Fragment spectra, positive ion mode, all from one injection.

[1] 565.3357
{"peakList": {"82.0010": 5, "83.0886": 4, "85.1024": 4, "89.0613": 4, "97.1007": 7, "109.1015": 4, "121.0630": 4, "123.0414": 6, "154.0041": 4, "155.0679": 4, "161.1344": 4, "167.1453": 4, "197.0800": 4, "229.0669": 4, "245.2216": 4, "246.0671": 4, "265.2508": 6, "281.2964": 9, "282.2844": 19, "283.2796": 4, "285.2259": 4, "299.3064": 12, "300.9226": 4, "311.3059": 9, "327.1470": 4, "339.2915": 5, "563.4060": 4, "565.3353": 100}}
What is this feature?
By mass alone: 109.1015 C8H13+, 97.1007 C7H13+, 85.1024 C6H13+. No formula scored well. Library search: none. Observed at 9.4 min.

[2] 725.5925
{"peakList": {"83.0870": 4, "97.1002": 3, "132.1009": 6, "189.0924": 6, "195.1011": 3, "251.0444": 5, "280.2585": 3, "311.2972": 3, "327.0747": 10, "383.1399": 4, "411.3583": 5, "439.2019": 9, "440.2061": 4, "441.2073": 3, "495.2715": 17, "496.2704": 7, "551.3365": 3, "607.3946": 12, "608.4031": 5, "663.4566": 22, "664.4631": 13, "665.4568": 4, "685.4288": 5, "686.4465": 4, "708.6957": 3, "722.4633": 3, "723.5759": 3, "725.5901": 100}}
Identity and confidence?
By mass alone: 97.1002 C7H13+. No formula scored well. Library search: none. Observed at 9.4 min.

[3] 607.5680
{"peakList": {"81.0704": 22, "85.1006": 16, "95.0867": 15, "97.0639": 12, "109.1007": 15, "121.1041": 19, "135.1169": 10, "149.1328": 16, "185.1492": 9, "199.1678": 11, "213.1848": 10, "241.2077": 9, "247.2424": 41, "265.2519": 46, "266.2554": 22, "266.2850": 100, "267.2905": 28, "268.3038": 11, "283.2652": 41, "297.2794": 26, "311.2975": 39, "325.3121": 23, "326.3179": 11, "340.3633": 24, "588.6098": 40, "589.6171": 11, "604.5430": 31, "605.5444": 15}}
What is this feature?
Tentative composition C39H75O4+. Observed at 9.4 min.

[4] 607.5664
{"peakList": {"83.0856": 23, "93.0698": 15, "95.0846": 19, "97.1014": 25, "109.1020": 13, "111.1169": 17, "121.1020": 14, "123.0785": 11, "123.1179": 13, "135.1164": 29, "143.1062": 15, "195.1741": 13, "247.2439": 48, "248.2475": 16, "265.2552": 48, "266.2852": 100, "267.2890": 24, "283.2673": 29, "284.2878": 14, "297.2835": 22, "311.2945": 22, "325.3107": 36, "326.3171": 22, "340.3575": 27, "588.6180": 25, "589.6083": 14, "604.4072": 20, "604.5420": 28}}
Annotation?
Tentative composition C39H75O4+. Observed at 9.4 min.

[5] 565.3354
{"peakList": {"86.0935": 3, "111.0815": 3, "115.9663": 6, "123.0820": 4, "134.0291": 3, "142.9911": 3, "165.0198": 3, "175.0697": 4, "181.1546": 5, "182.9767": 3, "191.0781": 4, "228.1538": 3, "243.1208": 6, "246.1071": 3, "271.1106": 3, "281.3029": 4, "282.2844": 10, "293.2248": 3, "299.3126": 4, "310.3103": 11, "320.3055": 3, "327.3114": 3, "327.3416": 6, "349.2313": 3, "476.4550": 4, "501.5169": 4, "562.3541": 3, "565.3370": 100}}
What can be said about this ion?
By mass alone: 111.0815 C7H11O+. No formula scored well. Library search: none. Observed at 9.4 min.

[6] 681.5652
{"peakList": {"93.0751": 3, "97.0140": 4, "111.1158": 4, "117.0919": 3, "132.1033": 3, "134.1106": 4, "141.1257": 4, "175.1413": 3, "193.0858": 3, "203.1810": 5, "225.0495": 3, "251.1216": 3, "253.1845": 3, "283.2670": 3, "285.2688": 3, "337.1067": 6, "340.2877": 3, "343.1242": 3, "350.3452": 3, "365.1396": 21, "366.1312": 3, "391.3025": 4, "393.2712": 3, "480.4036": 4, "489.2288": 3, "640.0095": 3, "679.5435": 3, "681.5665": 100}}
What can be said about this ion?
By mass alone: 132.1033 C6H14NO2+, 117.0919 C6H13O2+, 111.1158 C8H15+. No formula scored well. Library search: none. Observed at 9.5 min.

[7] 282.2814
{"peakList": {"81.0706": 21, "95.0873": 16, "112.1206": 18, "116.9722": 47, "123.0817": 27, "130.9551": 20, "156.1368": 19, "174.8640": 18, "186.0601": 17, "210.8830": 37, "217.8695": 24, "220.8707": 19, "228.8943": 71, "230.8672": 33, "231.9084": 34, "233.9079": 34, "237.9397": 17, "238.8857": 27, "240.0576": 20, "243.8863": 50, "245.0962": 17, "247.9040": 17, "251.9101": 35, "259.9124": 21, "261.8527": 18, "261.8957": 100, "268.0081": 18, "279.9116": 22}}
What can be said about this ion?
Tentative composition C18H36NO+. A better scan would help confirm this. Much of the strong signal is not assigned to this ion. Observed at 9.5 min.

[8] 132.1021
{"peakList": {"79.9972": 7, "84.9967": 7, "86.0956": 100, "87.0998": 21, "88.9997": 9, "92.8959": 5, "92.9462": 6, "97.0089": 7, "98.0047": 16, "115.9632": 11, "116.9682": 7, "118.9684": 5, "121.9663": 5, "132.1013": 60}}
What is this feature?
[M+H]+ of C6H13NO2; a weak lead is Leucine, CC(C)CC(N)C(=O)O or something close to it. (p = 0.51). Observed at 9.5 min.
Chance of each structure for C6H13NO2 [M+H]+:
Leucine, CC(C)CC(N)C(=O)O (51%)
Isoleucine, CCC(C)C(N)C(=O)O (7%)
none of these (42%)
Fragment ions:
86.0956 C5H12N+ (CH2O2 lost)
132.1013 precursor

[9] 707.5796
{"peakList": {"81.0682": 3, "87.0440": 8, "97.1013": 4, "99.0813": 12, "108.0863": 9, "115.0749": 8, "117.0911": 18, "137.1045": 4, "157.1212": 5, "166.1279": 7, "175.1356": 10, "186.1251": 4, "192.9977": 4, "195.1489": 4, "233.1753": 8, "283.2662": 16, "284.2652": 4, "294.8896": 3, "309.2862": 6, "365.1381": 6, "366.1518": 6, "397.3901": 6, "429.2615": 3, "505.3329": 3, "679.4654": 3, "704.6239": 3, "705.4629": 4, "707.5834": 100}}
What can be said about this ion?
By mass alone: 99.0813 C6H11O+, 97.1013 C7H13+, 87.0440 C4H7O2+. No formula scored well. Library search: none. Observed at 9.6 min.

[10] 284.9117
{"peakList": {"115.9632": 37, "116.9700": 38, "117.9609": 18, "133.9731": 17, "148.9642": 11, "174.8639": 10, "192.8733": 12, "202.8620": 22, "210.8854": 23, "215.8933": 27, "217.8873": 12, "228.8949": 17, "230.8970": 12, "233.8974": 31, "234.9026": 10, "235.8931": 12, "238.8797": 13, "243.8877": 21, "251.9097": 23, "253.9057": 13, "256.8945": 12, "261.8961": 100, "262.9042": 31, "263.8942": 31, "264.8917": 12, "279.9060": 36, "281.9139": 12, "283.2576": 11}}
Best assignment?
Likely inorganic or metal-containing ion. A better scan would help confirm this. (p = 0.76). Observed at 9.6 min.

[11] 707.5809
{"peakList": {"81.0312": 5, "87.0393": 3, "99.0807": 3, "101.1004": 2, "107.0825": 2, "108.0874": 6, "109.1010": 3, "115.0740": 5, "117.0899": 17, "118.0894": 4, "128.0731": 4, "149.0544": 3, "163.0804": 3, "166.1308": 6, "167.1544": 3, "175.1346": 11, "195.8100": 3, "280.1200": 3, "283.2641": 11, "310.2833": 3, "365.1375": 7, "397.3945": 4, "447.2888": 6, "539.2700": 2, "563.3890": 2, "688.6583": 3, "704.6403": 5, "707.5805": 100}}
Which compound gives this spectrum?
By mass alone: 167.1544 C10H19N2+, 109.1010 C8H13+. No formula scored well. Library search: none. Observed at 9.6 min.

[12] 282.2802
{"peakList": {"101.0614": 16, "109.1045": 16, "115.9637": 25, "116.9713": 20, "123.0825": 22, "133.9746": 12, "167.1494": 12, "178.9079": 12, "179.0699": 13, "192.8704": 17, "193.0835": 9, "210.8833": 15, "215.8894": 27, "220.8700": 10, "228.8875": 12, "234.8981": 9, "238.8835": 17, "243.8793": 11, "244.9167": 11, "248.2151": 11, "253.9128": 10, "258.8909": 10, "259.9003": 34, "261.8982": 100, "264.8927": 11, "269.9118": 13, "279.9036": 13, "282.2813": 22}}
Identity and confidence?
Tentative composition C18H36NO+. Much of the strong signal is not assigned to this ion. Observed at 9.6 min.

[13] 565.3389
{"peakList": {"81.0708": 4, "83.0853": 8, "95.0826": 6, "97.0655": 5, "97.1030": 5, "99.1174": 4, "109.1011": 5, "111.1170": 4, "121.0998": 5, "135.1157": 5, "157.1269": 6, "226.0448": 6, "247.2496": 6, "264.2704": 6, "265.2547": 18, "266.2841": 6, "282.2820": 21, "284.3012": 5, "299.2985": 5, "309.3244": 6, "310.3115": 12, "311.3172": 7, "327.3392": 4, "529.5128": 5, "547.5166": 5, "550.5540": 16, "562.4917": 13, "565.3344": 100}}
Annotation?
By mass alone: 111.1170 C8H15+, 109.1011 C8H13+, 99.1174 C7H15+, 83.0853 C6H11+, 81.0708 C6H9+. No formula scored well. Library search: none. Observed at 9.6 min.

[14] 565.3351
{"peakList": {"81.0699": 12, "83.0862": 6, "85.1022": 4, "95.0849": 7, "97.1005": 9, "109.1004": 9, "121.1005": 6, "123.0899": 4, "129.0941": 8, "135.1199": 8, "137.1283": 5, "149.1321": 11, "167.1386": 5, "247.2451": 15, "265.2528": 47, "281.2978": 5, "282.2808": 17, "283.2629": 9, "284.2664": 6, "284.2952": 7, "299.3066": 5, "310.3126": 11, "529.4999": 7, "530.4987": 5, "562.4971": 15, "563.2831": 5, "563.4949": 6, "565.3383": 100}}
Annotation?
By mass alone: 97.1005 C7H13+, 85.1022 C6H13+, 83.0862 C6H11+, 81.0699 C6H9+. No formula scored well. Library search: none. Observed at 9.6 min.

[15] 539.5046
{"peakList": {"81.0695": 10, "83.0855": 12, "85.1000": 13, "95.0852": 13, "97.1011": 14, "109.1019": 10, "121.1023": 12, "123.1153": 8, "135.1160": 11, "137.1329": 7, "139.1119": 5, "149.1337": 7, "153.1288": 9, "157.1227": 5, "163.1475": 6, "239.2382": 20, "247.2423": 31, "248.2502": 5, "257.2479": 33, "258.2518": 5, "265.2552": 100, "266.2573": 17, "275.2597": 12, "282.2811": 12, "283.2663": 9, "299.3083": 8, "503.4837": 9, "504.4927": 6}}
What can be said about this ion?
Ion formula C34H67O4+; adduct and structure open. Class: Fatty Acyls. (p = 1.00). Observed at 9.7 min.
Fragment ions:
81.0695 C6H9+
83.0855 C6H11+
95.0852 C7H11+
97.1011 C7H13+
109.1019 C8H13+
121.1023 C9H13+
135.1160 C10H15+
137.1329 C10H17+
139.1119 C9H15O+
149.1337 C11H17+
153.1288 C10H17O+
157.1227 C9H17O2+
163.1475 C12H19+
239.2382 C16H31O+
247.2423 C18H31+
257.2479 C16H33O2+
275.2597 C16H35O3+
503.4837 C34H63O2+ (2 H2O lost)

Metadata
Mass spectrometer: maXis
Run type: blank
Dataset: CMI - UVA Fecal Metabolomics 10.11.2018
